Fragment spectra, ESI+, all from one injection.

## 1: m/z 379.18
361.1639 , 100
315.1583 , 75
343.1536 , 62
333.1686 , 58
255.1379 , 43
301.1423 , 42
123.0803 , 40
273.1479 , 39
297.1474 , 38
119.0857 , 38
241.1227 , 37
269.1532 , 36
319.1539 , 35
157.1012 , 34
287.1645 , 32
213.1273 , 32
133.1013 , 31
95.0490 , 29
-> Reads as calcium adduct ion (CaC16H34NO4Cl+). (p = 0.54). RT 6.9 min.

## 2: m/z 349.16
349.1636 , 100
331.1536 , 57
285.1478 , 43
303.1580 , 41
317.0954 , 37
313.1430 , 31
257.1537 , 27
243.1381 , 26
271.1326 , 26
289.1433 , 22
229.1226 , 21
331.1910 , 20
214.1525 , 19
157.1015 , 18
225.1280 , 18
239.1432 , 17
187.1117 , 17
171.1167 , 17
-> Reads as calcium adduct ion (CaC14H31NO4S+). (p = 0.56). RT 6.6 min.

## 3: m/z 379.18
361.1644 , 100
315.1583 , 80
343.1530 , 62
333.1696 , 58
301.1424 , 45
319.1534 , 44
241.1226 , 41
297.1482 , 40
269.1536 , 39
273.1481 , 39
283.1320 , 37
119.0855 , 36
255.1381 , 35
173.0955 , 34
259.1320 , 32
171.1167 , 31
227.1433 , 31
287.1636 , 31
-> Reads as calcium adduct ion (CaC16H34NO4Cl+). (p = 0.55). RT 6.8 min.

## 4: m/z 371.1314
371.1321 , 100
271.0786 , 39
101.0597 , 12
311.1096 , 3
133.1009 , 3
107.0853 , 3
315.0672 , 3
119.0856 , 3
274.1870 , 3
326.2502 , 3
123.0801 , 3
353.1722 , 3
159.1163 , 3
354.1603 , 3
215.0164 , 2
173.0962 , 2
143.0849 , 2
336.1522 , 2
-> By mass alone: 159.1163 C12H15+, 143.0849 C11H11+, 133.1009 C10H13+, 119.0856 C9H11+, 107.0853 C8H11+, 101.0597 C5H9O2+. RT 7.0 min.

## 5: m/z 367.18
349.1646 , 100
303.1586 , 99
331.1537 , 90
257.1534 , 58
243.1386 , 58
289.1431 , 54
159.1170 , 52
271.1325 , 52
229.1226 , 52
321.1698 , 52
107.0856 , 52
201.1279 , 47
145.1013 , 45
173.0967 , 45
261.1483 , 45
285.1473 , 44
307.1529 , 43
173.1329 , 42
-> Reads as calcium adduct ion (CaC18H31O5+). (p = 0.54). RT 6.8 min.

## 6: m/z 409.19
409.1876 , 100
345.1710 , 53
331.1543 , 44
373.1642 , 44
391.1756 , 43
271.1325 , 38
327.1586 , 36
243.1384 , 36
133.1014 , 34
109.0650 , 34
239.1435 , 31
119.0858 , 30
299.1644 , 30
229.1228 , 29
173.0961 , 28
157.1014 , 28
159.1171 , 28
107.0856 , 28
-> Reads as calcium adduct ion (CaC17H36NO5Cl+). (p = 0.62). RT 6.7 min.

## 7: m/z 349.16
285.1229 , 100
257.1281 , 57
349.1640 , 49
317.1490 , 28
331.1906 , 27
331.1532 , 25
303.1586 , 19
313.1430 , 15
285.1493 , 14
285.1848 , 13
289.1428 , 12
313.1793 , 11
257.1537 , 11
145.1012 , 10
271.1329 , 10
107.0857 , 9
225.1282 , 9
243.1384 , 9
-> By mass alone: 145.1012 C11H13+, 107.0857 C8H11+. RT 7.1 min.

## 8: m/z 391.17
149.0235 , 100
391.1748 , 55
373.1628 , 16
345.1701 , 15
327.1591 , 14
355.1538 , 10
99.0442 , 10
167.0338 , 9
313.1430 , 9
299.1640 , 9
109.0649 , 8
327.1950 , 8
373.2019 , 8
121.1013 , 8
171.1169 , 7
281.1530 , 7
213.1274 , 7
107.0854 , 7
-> Reads as calcium adduct ion (CaC16H33NO5S+). (p = 0.53). RT 6.7 min.

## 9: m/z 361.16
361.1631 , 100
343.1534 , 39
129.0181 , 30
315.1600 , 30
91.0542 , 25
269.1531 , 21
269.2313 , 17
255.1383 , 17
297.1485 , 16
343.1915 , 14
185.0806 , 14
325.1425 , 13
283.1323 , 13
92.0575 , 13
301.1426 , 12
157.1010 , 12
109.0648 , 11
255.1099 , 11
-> By mass alone: 157.1010 C12H13+, 109.0648 C7H9O+, 91.0542 C7H7+. Often a marker: 91.0542 (benzyl or tropylium); isomers are possible. RT 7.0 min.

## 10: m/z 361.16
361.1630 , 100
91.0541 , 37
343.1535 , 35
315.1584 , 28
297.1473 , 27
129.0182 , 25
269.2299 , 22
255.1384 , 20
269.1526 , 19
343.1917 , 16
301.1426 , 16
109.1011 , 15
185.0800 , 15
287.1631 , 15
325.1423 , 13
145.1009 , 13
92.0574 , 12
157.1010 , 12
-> By mass alone: 157.1010 C12H13+, 145.1009 C11H13+, 109.1011 C8H13+, 91.0541 C7H7+. Often a marker: 91.0541 (benzyl or tropylium); isomers are possible. RT 6.8 min.

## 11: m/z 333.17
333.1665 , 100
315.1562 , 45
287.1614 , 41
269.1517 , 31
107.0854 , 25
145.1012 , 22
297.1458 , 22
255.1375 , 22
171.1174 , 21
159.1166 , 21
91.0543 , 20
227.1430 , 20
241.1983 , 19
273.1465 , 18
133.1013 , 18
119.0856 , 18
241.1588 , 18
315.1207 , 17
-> By mass alone: 171.1174 C13H15+, 159.1166 C12H15+, 145.1012 C11H13+, 133.1013 C10H13+, 119.0856 C9H11+, 107.0854 C8H11+, 91.0543 C7H7+. Often a marker: 91.0543 (benzyl or tropylium); isomers are possible. RT 6.8 min.

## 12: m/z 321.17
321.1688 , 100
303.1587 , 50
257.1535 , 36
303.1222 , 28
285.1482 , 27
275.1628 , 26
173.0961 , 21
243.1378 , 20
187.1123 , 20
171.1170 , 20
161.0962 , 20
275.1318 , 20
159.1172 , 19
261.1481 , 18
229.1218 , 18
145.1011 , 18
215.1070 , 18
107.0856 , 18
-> By mass alone: 171.1170 C13H15+, 159.1172 C12H15+, 145.1011 C11H13+, 107.0856 C8H11+. RT 6.6 min.

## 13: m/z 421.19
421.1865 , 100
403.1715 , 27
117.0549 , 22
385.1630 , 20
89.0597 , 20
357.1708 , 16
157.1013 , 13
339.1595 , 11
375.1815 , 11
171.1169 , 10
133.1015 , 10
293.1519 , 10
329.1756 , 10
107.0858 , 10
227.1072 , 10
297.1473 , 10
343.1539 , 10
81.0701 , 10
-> By mass alone: 171.1169 C13H15+, 157.1013 C12H13+, 133.1015 C10H13+, 117.0549 C5H9O3+, 107.0858 C8H11+, 89.0597 C4H9O2+, 81.0701 C6H9+. Often a marker: 89.0597 (polyethylene glycol unit); isomers are possible. RT 6.6 min.

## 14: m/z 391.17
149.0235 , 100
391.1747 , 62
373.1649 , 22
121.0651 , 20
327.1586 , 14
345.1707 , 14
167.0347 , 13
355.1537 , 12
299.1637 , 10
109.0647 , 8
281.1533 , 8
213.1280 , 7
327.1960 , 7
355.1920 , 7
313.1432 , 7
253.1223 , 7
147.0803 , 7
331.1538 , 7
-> By mass alone: 121.0651 C8H9O+. RT 6.6 min.

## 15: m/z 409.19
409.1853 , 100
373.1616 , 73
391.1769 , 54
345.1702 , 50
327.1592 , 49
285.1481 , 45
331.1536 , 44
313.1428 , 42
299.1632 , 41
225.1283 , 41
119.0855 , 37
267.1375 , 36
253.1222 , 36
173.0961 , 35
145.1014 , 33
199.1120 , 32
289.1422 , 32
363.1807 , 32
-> Reads as calcium adduct ion (CaC17H36NO5Cl+). (p = 0.52). RT 6.7 min.

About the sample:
Source given for the study: environmental samples
Mass spectrometer: Q Exactive
Preparation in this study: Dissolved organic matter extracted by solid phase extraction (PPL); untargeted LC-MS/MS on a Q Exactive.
Extract: solid phase extraction PPL
Material: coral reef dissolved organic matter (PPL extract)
Setting: coral reef incubation experiment
Data set: Coral reef DOM - REACTOME Hawaii 2017
Accession: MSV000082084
